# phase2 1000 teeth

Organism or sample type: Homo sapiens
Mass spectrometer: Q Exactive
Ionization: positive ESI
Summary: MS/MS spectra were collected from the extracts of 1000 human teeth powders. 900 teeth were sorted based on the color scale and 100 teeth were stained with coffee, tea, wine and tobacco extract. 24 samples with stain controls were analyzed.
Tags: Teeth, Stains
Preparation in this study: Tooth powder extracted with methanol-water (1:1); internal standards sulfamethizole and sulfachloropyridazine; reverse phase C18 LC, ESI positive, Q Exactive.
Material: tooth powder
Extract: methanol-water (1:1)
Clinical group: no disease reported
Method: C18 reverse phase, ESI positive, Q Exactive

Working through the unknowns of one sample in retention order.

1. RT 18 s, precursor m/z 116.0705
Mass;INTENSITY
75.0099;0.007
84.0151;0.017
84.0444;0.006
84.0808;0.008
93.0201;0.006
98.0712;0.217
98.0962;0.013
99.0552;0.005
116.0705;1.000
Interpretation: The ion is C5H10NO2+. May be an in-source fragment.

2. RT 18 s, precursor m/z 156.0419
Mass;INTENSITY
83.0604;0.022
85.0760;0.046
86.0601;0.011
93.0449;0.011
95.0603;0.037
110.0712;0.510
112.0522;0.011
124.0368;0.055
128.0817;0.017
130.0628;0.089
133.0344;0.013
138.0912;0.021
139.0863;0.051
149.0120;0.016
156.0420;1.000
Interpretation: Best ion formula, uncertain: C5H11KNO2+. This ion alone may not settle the call.

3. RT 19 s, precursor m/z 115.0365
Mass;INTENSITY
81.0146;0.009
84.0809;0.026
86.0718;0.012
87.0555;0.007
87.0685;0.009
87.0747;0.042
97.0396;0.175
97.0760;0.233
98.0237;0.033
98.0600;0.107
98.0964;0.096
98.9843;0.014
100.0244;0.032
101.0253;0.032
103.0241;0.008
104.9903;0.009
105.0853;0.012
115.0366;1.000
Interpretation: Not annotated.

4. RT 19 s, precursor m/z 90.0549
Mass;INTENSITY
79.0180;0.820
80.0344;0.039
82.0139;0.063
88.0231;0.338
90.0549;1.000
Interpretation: Best ion formula, uncertain: C3H8NO2+. Much of the strong signal is not assigned to this ion.

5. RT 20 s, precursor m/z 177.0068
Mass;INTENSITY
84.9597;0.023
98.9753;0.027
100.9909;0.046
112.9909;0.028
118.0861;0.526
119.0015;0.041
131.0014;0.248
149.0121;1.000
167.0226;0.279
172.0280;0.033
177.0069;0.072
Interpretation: Likely metal adduct ion.

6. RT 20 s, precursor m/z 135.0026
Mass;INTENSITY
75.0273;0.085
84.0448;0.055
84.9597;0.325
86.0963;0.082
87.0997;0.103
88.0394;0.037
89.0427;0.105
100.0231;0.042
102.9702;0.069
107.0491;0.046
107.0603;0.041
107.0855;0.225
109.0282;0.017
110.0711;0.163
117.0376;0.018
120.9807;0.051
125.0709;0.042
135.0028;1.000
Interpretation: No confident match or formula.

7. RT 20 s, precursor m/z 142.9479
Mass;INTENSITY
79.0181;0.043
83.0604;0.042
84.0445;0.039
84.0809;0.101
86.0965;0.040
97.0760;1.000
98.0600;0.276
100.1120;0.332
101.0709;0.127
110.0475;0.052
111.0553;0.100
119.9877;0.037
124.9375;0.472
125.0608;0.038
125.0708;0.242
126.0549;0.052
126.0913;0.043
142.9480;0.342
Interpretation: Neutral losses: H2O to 124.9375.

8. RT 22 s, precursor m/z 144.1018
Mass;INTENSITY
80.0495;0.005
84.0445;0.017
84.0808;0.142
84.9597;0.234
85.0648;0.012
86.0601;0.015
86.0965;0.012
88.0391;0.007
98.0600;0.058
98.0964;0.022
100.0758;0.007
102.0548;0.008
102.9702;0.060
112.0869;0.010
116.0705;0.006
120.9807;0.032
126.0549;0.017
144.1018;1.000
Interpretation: Best ion formula, uncertain: C7H14NO2+.

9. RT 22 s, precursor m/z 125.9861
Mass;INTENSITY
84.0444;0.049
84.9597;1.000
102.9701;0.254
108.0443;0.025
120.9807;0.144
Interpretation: Reads as calcium adduct ion (CaC3H4NO2+).

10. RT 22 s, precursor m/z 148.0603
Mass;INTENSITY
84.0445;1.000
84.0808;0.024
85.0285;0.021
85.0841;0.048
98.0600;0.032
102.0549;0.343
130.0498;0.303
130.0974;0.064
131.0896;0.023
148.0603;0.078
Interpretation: [M+H]+ of C5H9NO4, probably glutamic acid, NC(CCC(=O)O)C(=O)O. Likely class: Carboxylic acids and derivatives.
Peak formulas, by exact mass: 148.0603: C5H10NO4+ (precursor); 130.0498: C5H8NO3+; 102.0549: C4H8NO2+; 84.0445: C4H6NO+
Ranked candidates for C5H9NO4 [M+H]+: 76% glutamic acid, NC(CCC(=O)O)C(=O)O; 24% other

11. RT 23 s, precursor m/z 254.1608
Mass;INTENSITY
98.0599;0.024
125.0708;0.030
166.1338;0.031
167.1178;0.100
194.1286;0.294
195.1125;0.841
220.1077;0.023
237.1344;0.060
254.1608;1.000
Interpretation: Tentatively Verpacamide A, NC(N)=NCCCC1NC(=O)C2CCCN2C1=O or a related isomer (C11H19N5O2, [M+H]+).
Peak formulas, by exact mass: 254.1608: C11H20N5O2+ (precursor); 237.1344: C11H17N4O2+; 195.1125: C10H15N2O2+; 194.1286: C10H16N3O+; 167.1178: C9H15N2O+
Ranked candidates for C11H19N5O2 [M+H]+: 60% Verpacamide A, NC(N)=NCCCC1NC(=O)C2CCCN2C1=O; 40% other

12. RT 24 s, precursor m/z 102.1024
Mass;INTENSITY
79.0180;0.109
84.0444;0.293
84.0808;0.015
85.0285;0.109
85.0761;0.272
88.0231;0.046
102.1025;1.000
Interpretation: Likely formula C4H11N3 ([M+H]+, ion C4H12N3+).

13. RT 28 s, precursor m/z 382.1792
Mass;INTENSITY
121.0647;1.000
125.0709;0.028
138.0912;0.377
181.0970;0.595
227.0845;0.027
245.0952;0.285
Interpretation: Likely formula C18H27N3O4S ([M+H]+, ion C18H28N3O4S+).
Peak formulas, by exact mass: 245.0952: C10H17N2O3S+; 181.0970: C9H13N2O2+; 138.0912: C8H12NO+; 121.0647: C8H9O+

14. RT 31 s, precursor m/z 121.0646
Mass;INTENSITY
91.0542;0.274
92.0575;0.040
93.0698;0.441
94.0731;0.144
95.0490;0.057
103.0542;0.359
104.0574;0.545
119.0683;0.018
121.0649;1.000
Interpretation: The ion is C8H9O+.
Peak formulas, by exact mass: 121.0649: C8H9O+ (precursor); 103.0542: C8H7+; 95.0490: C6H7O+; 93.0698: C7H9+; 91.0542: C7H7+

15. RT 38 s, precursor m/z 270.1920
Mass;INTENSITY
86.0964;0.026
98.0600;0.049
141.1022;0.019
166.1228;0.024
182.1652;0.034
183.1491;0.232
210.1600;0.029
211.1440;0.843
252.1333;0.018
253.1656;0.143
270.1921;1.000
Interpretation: Tentatively cyclo(L-Leu-Arg), CC(C)CC1NC(=O)C(CCCNC(=N)N)NC1=O or a related isomer (C12H23N5O2, [M+H]+). Likely class: Carboxylic acids and derivatives.
Peak formulas, by exact mass: 270.1921: C12H24N5O2+ (precursor); 253.1656: C12H21N4O2+; 211.1440: C11H19N2O2+; 183.1491: C10H19N2O+; 182.1652: C10H20N3+; 98.0600: C5H8NO+
Ranked candidates for C12H23N5O2 [M+H]+: 42% cyclo(L-Leu-Arg), CC(C)CC1NC(=O)C(CCCNC(=N)N)NC1=O; 8% CCC(C)C1NC(=O)C(CCCNC(=N)N)NC1=O (in silico); 50% other
